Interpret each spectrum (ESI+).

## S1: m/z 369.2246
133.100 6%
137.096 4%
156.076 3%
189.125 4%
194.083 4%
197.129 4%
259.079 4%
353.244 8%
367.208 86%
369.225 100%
Best ion formula, uncertain: C18H34NaO6+. This scan alone may not settle the call. Retention time: 3.9 min.

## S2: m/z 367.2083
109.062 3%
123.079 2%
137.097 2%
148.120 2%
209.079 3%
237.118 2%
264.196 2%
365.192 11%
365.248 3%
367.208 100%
Best ion formula, uncertain: C18H32NaO6+. This scan alone may not settle the call. Retention time: 3.9 min.

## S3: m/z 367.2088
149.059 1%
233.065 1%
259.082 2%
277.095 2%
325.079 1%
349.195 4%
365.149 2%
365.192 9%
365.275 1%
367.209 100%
Best ion formula, uncertain: C18H32NaO6+. Retention time: 4.0 min.

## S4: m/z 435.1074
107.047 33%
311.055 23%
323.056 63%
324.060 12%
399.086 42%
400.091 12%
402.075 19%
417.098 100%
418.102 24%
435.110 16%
Best ion formula, uncertain: C24H19O8+. This scan alone may not settle the call. Retention time: 4.1 min.

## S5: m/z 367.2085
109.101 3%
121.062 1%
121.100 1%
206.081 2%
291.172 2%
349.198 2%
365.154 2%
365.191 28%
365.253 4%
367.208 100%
Best ion formula, uncertain: C18H32NaO6+. This scan alone may not settle the call. Retention time: 4.1 min.

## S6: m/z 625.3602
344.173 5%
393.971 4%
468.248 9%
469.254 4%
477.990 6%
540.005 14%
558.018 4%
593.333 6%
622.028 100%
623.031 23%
The ion is C34H49N4O7+. This scan alone may not settle the call. Some main peaks are unassigned, so the spectrum may be mixed. Retention time: 4.1 min.

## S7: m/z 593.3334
343.162 39% C19H23N2O4+
344.173 100% C22H22N3O+
345.180 56%
346.182 12%
367.209 26%
468.250 91% C31H34NO3+
469.257 39% C28H37O6+
470.262 24%
591.312 8%
593.333 82% precursor
Ion C33H45N4O6+, likely [M+H]+ of C33H44N4O6; structure open. Class: Tetrapyrroles and derivatives. Estimated probability 0.84. Retention time: 4.1 min.
Ranked candidates for C33H44N4O6 [M+H]+: CCC1=C(C)C(=O)NC1CC1=NC(=Cc2[nH]c(CC3NC(=O)C(CC)C3C)c(C)c2CCC(=O)O)C(CCC(=O)O)=C1C (in silico) (12%) | CCC=C(C)C(Cc1[nH]c(C=C2N=C(CC3NC(=O)C(C)=C3CC)C(C)=C2CCC(=O)O)c(CCC(=O)O)c1C)NC=O (4%) | not listed (84%)

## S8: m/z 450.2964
95.057 6%
105.070 6% C8H9+
107.086 7% C8H11+
110.070 56% C5H8N3+
135.078 6%
156.075 34% C6H10N3O2+
404.292 42%
405.294 7%
406.308 8%
450.297 100% precursor
Ion C24H40N3O5+, likely [M+H]+ of C24H39N3O5; structure open. This scan alone may not settle the call. Estimated probability 0.70. Retention time: 4.2 min.

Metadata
Organism or sample type: Ceratotherium simum simum
Mass spectrometer: maXis
Preparation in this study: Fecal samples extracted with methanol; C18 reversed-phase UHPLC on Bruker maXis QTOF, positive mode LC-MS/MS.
Extract: methanol
Material: feces
Method: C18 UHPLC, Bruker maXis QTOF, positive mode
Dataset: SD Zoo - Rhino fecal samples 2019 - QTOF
